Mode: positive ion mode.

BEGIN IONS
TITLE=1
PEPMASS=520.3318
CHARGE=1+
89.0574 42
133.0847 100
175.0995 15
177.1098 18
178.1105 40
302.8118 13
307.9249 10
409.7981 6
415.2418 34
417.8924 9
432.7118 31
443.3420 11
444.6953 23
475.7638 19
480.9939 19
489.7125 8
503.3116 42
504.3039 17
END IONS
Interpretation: Tentative composition C22H50NO12+. RT 15.4 min.

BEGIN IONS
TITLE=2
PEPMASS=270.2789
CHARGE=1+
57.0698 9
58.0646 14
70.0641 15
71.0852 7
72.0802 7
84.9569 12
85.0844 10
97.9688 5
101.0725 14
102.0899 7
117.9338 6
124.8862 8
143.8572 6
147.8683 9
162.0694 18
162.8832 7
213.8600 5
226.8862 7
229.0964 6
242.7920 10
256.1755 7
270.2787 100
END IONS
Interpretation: Tentative composition C17H36NO+. RT 15.4 min.

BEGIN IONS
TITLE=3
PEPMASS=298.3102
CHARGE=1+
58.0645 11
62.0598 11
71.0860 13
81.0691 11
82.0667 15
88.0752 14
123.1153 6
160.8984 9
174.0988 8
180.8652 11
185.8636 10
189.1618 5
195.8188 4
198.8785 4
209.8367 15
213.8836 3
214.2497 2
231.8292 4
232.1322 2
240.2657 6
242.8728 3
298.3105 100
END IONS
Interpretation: Tentative composition C19H40NO+. May be an in-source fragment. RT 15.4 min.

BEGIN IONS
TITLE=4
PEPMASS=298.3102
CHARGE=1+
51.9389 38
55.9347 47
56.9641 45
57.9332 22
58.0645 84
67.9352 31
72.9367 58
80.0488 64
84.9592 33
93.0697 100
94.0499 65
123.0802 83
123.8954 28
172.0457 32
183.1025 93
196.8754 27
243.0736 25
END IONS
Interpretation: Tentative composition C19H40NO+. May be an in-source fragment. Much of the strong signal is not assigned to this ion. RT 15.4 min.

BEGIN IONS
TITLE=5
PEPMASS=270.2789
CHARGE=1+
57.0696 8 C4H9+
58.0648 29 C3H8N+
70.0650 5 C4H8N+
71.0841 6
72.0799 6 C4H10N+ (loss of C13H26O)
84.0798 4 C5H10N+ (loss of C12H26O)
85.1022 5
99.9598 3
108.9581 8
147.0782 7
151.0762 3
170.8652 6
171.9814 5
196.1099 5
212.2364 23 C14H30N+ (loss of C3H6O)
221.8765 3
229.1786 8
243.2087 2
254.2466 8 C16H32NO+ (loss of CH4)
256.1776 2
263.8445 11
270.2788 100 C17H36NO+ precursor
END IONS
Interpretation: Tentative composition C17H36NO+. RT 15.4 min.
Ranked candidates for C17H35NO [M+H]+: N-methyl-N-[2-(oxiran-2-yl)ethyl]dodecan-1-amine, CCCCCCCCCCCCN(C)CCC1CO1, p=11%; 2,6-dimethyl-4-undecylmorpholine, CCCCCCCCCCCN1CC(C)OC(C)C1, p=3%; not listed, p=86%

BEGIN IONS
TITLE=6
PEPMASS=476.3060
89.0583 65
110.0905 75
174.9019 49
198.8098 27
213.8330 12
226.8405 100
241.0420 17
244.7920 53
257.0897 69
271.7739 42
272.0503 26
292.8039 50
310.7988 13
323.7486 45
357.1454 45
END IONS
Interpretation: Tentative composition C20H46NO11+. A better scan would help confirm this. Much of the strong signal is not assigned to this ion. RT 15.4 min.

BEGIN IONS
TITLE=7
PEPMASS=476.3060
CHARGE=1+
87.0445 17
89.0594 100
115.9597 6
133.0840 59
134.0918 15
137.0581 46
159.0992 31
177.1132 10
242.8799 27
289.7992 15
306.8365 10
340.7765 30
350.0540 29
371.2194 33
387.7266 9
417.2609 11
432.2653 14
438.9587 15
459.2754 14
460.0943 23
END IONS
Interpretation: [M+NH4]+ of C20H42O11, probably decaethylene glycol, OCCOCCOCCOCCOCCOCCOCCOCCOCCOCCO. Much of the strong signal is not assigned to this ion. RT 15.4 min.

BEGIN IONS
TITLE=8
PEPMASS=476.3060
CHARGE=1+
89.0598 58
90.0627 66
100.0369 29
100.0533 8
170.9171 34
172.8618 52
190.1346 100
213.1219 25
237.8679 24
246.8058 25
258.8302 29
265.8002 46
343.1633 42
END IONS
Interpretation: Tentative composition C20H46NO11+. A better scan would help confirm this. Much of the strong signal is not assigned to this ion. RT 15.4 min.

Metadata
Acquired on: 6545 Q-TOF LC/MS
This injection: run type: blank; method: Agilent 6545 Q-TOF LC/MS
Title: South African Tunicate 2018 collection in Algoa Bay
